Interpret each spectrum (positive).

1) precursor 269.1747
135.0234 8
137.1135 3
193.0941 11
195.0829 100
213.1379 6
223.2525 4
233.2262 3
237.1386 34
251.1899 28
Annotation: The ion is C15H25O4+. A better scan would help confirm this. Some main peaks are unassigned, so the spectrum may be mixed. Retention time: 9.5 min.

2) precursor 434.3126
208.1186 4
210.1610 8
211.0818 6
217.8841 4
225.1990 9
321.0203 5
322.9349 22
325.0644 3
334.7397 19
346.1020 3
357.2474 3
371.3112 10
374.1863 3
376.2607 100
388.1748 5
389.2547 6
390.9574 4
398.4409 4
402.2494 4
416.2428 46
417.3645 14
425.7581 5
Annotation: Tentative composition C23H40N5O3+. This ion alone may not settle the call. Retention time: 8.8 min.

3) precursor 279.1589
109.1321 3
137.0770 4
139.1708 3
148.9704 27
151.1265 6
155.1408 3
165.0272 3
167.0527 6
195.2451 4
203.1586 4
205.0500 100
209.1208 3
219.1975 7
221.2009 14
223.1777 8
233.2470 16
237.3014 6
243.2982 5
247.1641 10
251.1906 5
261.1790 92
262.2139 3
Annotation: The ion is C16H23O4+. A better scan would help confirm this. Some main peaks are unassigned, so the spectrum may be mixed. Retention time: 9.3 min.

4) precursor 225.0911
105.0907 5
123.1482 2
132.9996 3
165.1265 20
167.0987 5
169.0876 3
179.1662 10
189.2365 9
197.0963 100 C14H13O+ (CO lost)
207.2449 50
Annotation: Tentative composition C15H13O2+. Confidence 0.76. Retention time: 8.9 min.
Structure candidates for C15H14O3 [M+H-H2O]+, most likely first: Fenoprofen, CC(C(=O)O)c1cccc(Oc2ccccc2)c1 (29%); not listed (71%)

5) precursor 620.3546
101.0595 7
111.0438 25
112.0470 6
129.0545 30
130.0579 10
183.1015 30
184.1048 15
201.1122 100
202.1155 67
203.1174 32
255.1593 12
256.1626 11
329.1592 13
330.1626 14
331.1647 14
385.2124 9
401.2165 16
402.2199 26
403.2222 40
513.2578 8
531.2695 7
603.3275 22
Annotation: Neutral losses: NH3 to 603.3275. Fragments with one fitting formula: 129.0545 C6H9O3+, 111.0438 C6H7O2+, 101.0595 C5H9O2+. Retention time: 9.5 min.

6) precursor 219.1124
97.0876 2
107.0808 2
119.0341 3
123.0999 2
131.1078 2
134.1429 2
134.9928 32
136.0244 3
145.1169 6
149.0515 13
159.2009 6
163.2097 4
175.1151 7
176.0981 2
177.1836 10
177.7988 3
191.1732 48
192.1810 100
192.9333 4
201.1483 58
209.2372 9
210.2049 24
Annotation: Tentative composition C12H15N2O2+. A better scan would help confirm this. Some main peaks are unassigned, so the spectrum may be mixed. Retention time: 8.3 min.

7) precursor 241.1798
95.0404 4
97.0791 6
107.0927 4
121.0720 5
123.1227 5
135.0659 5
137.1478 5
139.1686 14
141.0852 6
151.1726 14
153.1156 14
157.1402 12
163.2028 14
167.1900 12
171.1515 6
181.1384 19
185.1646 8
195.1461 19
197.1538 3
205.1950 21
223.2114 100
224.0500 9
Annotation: The ion is C14H25O3+. A better scan would help confirm this. Some main peaks are unassigned, so the spectrum may be mixed. Retention time: 9.1 min.

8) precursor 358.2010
116.0526 8
135.0803 13 C9H11O+
161.0960 23 C11H13O+ (C10H15NO3 lost)
191.1065 100 C12H15O2+ (*C(C)(C)c1ccc(OCC2CO2)cc1)
229.9726 2
275.1752 7
281.1535 2
302.1859 53
318.8575 2
Annotation: Likely Bisphenol A diglycidyl ether, CC(C)(c1ccc(OCC2CO2)cc1)c1ccc(OCC2CO2)cc1 (C21H24O4, [M+NH4]+). Likely class: Benzene and substituted derivatives. Confidence 0.86. Retention time: 9.3 min.
Structure candidates for C21H24O4 [M+NH4]+, most likely first: Bisphenol A diglycidyl ether, CC(C)(c1ccc(OCC2CO2)cc1)c1ccc(OCC2CO2)cc1 (86%); CC(C)(c1ccc(OCC2CO2)cc1)c1ccc(OC2COC2)cc1 (3%); not listed (11%)

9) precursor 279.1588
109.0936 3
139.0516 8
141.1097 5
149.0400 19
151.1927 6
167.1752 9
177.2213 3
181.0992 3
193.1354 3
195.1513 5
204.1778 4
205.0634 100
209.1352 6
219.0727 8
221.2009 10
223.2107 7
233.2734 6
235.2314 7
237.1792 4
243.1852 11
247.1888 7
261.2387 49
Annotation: The ion is C16H23O4+. A better scan would help confirm this. Some main peaks are unassigned, so the spectrum may be mixed. Retention time: 8.3 min.

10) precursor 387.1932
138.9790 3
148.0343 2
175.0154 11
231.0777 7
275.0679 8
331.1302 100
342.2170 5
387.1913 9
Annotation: Tentative formulas, best first: C19H32O6P+ (score 0.37, explains 81%). Neutral losses: C4H8 to 331.1302. Retention time: 9.6 min.

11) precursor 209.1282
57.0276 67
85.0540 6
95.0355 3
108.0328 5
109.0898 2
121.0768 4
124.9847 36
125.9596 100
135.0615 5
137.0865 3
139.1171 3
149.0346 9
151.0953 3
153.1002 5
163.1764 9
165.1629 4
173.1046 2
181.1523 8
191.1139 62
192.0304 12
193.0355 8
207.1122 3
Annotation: Tentative composition C11H17N2O2+. Some main peaks are unassigned, so the spectrum may be mixed. Retention time: 7.8 min.

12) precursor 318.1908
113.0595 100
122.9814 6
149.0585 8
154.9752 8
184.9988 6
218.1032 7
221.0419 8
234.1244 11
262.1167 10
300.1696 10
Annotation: Tentative formulas, best first: C15H28NO6+ (score 0.19, explains 37%). Fragments with one fitting formula: 113.0595 C6H9O2+. Retention time: 7.6 min.

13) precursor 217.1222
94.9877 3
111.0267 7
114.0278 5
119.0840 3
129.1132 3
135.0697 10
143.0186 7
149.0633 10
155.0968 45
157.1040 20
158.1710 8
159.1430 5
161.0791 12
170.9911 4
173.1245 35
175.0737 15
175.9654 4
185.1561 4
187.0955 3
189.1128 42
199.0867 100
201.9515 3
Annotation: The ion is C14H17O2+. A better scan would help confirm this. Some main peaks are unassigned, so the spectrum may be mixed. Retention time: 8.0 min.

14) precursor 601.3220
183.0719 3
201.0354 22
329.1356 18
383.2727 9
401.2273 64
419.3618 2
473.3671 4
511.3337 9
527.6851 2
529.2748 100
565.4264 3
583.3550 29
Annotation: The ion is C30H49O12+. A better scan would help confirm this. Retention time: 9.2 min.

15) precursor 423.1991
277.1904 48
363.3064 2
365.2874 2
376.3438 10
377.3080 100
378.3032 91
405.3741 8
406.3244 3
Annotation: Tentative composition C20H32NaO8+. This ion alone may not settle the call. Some main peaks are unassigned, so the spectrum may be mixed. Retention time: 7.2 min.

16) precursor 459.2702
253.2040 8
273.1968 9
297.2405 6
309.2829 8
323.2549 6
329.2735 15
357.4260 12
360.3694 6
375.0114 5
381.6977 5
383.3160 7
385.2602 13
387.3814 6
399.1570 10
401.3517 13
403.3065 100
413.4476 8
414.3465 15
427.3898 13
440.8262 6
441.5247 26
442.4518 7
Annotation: The ion is C22H39N2O8+. This ion alone may not settle the call. Some main peaks are unassigned, so the spectrum may be mixed. Retention time: 7.2 min.

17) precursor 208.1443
125.0711 3 C6H9N2O+ (C5H9N lost)
150.0995 1
208.1442 100 precursor
Annotation: C11H18N3O+; most likely C11H17N3O as [M+H]+. No structure assigned. A better scan would help confirm this. Confidence 0.81. Retention time: 8.1 min.

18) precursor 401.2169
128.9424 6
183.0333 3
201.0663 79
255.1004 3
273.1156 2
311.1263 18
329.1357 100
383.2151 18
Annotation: The ion is C20H33O8+. A better scan would help confirm this. Some main peaks are unassigned, so the spectrum may be mixed. Retention time: 7.2 min.

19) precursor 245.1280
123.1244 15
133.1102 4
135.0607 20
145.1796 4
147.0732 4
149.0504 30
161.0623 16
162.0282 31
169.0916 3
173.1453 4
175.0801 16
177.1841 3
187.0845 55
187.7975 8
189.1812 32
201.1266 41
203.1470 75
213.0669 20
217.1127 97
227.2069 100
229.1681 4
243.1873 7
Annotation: Tentative composition C14H17N2O2+. Retention time: 8.5 min.

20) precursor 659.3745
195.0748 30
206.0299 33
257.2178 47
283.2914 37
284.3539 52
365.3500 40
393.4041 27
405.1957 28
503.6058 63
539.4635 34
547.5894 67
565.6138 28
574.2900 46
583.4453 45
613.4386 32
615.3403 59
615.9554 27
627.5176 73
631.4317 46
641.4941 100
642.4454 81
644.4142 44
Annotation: The ion is C32H55N2O12+. This ion alone may not settle the call. Some main peaks are unassigned, so the spectrum may be mixed. Retention time: 9.2 min.

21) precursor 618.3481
101.0595 4 C5H9O2+
111.0440 17 C6H7O2+
129.0547 24 C6H9O3+
147.0652 4
183.1017 27 C10H15O3+
201.1123 100 C10H17O4+
255.1593 16 C14H23O4+
273.1696 2
311.1491 9 C16H23O6+
329.1595 23 C16H25O7+
383.2066 11 C20H31O7+
401.2172 49 C20H33O8+
455.2647 2
511.2535 5
529.2646 6 C26H41O11+ (C4H11NO lost)
601.3217 14 C30H49O12+ (NH3 lost)
Annotation: Likely (AA-BD)3 cyclic, O=C1CCCCC(=O)OCCCCOC(=O)CCCCC(=O)OCCCCOC(=O)CCCCC(=O)OCCCCO1 (C30H48O12, [M+NH4]+). Likely class: Carboxylic acids and derivatives. Confidence 0.82. Retention time: 9.1 min.
Structure candidates for C30H48O12 [M+NH4]+, most likely first: (AA-BD)3 cyclic, O=C1CCCCC(=O)OCCCCOC(=O)CCCCC(=O)OCCCCOC(=O)CCCCC(=O)OCCCCO1 (82%); not listed (18%)

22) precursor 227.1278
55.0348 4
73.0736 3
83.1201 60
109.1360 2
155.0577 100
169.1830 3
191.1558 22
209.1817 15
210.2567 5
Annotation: Tentative composition C12H19O4+. A better scan would help confirm this. Some main peaks are unassigned, so the spectrum may be mixed. Retention time: 8.7 min.

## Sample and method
Source: Homo sapiens
MS platform: LTQ Orbitrap Velos
Material: primary lung fibroblasts
Method: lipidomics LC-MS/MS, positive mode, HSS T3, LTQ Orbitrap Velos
Time: 0 h
Treatment: mock infection (no virus)
Project: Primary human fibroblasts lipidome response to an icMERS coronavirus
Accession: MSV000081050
